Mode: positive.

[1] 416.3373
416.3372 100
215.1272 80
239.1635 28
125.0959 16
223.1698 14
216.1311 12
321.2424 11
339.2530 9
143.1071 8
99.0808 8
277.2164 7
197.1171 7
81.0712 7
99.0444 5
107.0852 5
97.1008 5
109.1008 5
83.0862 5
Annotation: Ranked ion formulas (unconfirmed): C23H46NO5+ (82% of fragment height). Assuming C23H46NO5+: fragment formulas: 339.2530 C20H35O4+, 321.2424 C20H33O3+, 223.1698 C14H23O2+, 215.1272 C11H19O4+, 197.1171 C11H17O3+, 143.1071 C8H15O2+, 125.0959 C8H13O+, 109.1008 C8H13+, 107.0852 C8H11+, 99.0808 C6H11O+, 99.0444 C5H7O2+, 97.1008 C7H13+, 83.0862 C6H11+, 81.0712 C6H9+. RT 4.6 min.

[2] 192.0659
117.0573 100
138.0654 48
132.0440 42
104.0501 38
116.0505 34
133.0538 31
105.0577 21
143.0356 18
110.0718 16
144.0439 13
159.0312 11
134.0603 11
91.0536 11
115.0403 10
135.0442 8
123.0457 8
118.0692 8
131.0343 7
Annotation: [M+H]+ of C10H9NO3; best candidate, uncertain: 1-Methoxyindole-3-carboxylic acid, COn1cc(C(=O)O)c2ccccc21. Confidence 0.62. RT 4.7 min.
Peak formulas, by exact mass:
  91.0536 C7H7+
  104.0501 C7H6N+
  115.0403 C5H7O3+
  116.0505 C8H6N+
  132.0440 C8H6NO+
  134.0603 C8H8NO+
  135.0442 C8H7O2+
  144.0439 C9H6NO+
Candidates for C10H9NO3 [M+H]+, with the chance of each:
  1-Methoxyindole-3-carboxylic acid, COn1cc(C(=O)O)c2ccccc21, p=0.62
  other, p=0.38

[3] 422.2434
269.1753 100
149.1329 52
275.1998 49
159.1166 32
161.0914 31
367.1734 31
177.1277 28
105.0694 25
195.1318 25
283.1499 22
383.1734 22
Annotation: Ranked ion formulas (unconfirmed): C25H32N3O3+ (77% of fragment height). The first would be C25H31N3O3 as [M+H]+. Assuming C25H32N3O3+: main product ions: 283.1499 C22H19+, 275.1998 C18H27O2+, 177.1277 C12H17O+, 161.0914 C6H13N2O3+, 159.1166 C12H15+, 149.1329 C11H17+, 105.0694 C8H9+. RT 4.8 min.

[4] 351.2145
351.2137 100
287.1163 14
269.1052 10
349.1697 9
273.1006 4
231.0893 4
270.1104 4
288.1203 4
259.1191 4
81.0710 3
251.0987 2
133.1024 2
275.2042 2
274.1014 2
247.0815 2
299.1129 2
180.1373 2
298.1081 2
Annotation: Tentative composition C18H32NaO5+. This spectrum alone may not be enough to confirm it. RT 5.0 min.

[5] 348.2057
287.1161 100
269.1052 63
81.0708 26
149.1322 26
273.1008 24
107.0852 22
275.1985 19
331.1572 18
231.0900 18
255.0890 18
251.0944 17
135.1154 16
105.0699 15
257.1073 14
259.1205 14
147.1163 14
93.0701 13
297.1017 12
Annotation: Small ions: 105.0699 C8H9+, 93.0701 C7H9+, 81.0708 C6H9+. RT 5.0 min.

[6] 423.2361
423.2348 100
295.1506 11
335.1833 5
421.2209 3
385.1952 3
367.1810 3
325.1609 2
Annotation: Tentative composition C21H36NaO7+. Confidence 0.69. RT 5.1 min.
Peak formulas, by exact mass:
  295.1506 C14H24NaO5+
  325.1609 C15H26NaO6+
  423.2348 precursor

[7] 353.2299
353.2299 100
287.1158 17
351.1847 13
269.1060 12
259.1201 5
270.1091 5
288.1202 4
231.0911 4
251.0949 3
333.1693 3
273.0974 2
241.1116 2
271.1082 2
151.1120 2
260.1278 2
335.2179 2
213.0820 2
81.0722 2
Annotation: Tentative composition C20H33O5+. This spectrum alone may not be enough to confirm it. RT 5.2 min.

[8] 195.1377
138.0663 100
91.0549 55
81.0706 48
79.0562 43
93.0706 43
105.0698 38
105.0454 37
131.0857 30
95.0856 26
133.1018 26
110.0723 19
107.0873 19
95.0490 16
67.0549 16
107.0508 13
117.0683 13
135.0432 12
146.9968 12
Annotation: Ion formula C12H19O2+; adduct and structure open. Confidence 1.00. RT 5.2 min.
Peak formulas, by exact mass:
  67.0549 C5H7+
  81.0706 C6H9+
  91.0549 C7H7+
  93.0706 C7H9+
  95.0490 C6H7O+
  95.0856 C7H11+
  105.0698 C8H9+
  131.0857 C10H11+
  133.1018 C10H13+

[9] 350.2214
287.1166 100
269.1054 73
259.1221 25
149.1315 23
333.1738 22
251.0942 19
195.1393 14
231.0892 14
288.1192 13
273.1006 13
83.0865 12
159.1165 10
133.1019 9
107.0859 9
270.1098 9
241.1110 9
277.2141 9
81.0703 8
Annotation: Small ions: 133.1019 C10H13+, 107.0859 C8H11+, 83.0865 C6H11+, 81.0703 C6H9+. RT 5.2 min.

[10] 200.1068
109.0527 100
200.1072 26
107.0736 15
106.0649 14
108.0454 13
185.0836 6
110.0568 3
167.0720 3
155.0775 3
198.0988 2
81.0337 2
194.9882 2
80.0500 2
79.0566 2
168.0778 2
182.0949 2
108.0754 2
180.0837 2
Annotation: Tentatively 3-(4-methylanilino)phenol, Cc1ccc(Nc2cccc(O)c2)cc1 or a related isomer (C13H13NO, [M+H]+). Confidence 0.50. RT 5.6 min.
Peak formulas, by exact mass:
  106.0649 C7H8N+
  108.0454 C6H6NO+
  200.1072 precursor

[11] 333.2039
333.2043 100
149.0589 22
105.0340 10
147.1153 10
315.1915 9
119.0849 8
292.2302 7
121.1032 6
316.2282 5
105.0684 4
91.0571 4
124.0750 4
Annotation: Tentative composition C20H29O4+. This spectrum alone may not be enough to confirm it. RT 5.8 min.

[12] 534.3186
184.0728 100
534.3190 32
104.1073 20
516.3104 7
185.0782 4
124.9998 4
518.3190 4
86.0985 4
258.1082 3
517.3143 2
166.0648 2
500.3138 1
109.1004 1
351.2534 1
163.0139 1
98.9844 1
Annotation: Probably PC 18:2, C26H48NO8P, as [M+H]+. Confidence 0.86. RT 5.8 min.
Peak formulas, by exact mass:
  104.1073 C5H14NO+
  124.9998 C2H6O4P+
  184.0728 C5H15NO4P+
  516.3104 C26H47NO7P+
  534.3190 precursor

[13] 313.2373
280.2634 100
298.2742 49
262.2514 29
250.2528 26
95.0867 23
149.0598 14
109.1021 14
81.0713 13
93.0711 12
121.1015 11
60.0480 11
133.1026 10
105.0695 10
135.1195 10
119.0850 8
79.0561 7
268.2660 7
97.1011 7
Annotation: Tentative composition C18H33O4+. Much of the strong signal is not assigned to this ion. RT 6.1 min.

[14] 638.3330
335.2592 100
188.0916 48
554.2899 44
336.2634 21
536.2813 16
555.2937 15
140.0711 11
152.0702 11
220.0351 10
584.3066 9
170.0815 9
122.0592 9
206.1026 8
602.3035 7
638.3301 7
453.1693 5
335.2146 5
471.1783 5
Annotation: Unassigned. RT 6.4 min.

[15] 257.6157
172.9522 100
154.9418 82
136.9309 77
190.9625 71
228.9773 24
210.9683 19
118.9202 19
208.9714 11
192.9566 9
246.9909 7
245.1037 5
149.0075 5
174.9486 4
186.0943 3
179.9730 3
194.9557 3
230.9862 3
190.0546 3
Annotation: Likely inorganic or metal-containing ion. Confidence 0.80. RT 6.5 min.

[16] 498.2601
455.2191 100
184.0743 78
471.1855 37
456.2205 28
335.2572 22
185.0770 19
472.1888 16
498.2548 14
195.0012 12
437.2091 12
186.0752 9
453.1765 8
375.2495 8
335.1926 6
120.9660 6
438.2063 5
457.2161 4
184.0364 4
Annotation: Tentatively the lipid LPE 18:3 (C23H42NO7P, [M+Na]+). Confidence 0.62. RT 6.5 min.
Peak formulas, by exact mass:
  375.2495 C21H36NaO4+
  437.2091 C21H35NaO6P+
  455.2191 C21H37NaO7P+
  498.2548 precursor

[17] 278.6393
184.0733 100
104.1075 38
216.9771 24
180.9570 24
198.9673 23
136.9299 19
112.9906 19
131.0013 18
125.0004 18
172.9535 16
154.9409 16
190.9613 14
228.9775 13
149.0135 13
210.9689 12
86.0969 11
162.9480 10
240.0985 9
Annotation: Not annotated. RT 6.5 min.

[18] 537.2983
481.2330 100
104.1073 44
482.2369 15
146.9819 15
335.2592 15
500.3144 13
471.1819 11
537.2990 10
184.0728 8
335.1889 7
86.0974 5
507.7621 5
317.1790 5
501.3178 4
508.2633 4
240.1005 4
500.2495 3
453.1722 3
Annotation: Small ions: 104.1073 C5H14NO+, 86.0974 C5H12N+. Possible markers: 104.1073 (choline). RT 6.5 min.

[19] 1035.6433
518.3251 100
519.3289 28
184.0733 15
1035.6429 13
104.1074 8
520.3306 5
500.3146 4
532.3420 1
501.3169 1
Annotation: Tentative composition C52H97N2O14P2+. Class: Glycerophospholipids. Confidence 0.76. RT 6.5 min.
Peak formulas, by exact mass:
  104.1074 C5H14NO+
  184.0733 C5H15NO4P+
  1035.6429 precursor

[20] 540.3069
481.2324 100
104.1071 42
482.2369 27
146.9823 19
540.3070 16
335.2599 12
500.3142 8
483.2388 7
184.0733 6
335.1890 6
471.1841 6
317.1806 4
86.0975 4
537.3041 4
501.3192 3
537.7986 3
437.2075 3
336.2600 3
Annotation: Likely formula C26H48NO7P ([M+Na]+, ion C26H48NNaO7P+). Confidence 0.95. RT 6.5 min.
Peak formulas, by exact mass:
  104.1071 C5H14NO+
  146.9823 C2H5NaO4P+
  335.2599 C21H35O3+
  481.2324 C23H39NaO7P+

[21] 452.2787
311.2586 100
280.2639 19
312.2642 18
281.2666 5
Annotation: Likely formula C21H42NO7P ([M+H]+, ion C21H43NO7P+). Class: Glycerophospholipids. Confidence 0.99. RT 6.6 min.
Peak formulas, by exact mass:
  280.2639 C18H34NO+
  311.2586 C19H35O3+

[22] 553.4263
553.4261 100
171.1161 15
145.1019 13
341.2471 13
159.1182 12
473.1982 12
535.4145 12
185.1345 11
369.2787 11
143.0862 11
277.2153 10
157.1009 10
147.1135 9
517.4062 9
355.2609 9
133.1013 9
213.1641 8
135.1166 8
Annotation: Tentative composition C36H57O4+. Confidence 0.69. RT 6.7 min.
Peak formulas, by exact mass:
  133.1013 C10H13+
  135.1166 C10H15+
  143.0862 C11H11+
  145.1019 C11H13+
  157.1009 C12H13+
  159.1182 C12H15+
  171.1161 C13H15+
  213.1641 C16H21+
  277.2153 C18H29O2+
  341.2471 C23H33O2+
  355.2609 C24H35O2+
  369.2787 C25H37O2+
  517.4062 C36H53O2+
  535.4145 C36H55O3+
  553.4261 precursor

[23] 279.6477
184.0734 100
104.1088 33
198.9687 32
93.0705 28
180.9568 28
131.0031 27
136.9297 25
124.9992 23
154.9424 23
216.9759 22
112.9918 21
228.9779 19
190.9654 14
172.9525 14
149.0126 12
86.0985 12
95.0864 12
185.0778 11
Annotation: No annotation. RT 6.8 min.

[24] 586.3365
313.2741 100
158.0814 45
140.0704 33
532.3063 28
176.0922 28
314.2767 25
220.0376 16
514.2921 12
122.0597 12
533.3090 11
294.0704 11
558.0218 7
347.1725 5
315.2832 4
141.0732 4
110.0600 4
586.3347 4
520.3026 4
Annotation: Likely formula C26H52NO11P ([M+H]+, ion C26H53NO11P+). Confidence 0.78. RT 6.9 min.
Peak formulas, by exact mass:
  110.0600 C6H8NO+
  122.0597 C7H8NO+
  140.0704 C7H10NO2+
  158.0814 C7H12NO3+
  176.0922 C7H14NO4+
  220.0376 C7H11NO5P+
  313.2741 C19H37O3+
  347.1725 C16H27O8+
  514.2921 C26H45NO7P+
  532.3063 C26H47NO8P+
  586.3347 precursor

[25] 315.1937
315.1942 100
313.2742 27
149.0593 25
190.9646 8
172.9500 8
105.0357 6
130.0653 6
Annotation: Ion formula C18H28NaO3+; adduct and structure open. Another ion of the same compound would help confirm this. RT 7.0 min.

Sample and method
Source given for the study: food metagenome
Mass spectrometer: maXis
Preparation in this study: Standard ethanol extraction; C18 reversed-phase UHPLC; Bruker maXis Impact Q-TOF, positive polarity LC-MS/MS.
Run details: extract: ethanol; material: cauliflower; method: C18 RP-UHPLC, positive mode, maXis Impact; treatment: raw
Dataset: GFOP - Food - Plate12 fruit vegetable
Keywords: Global FoodOmics, food, fruit, vegetable, GFOP, metabolome
Repository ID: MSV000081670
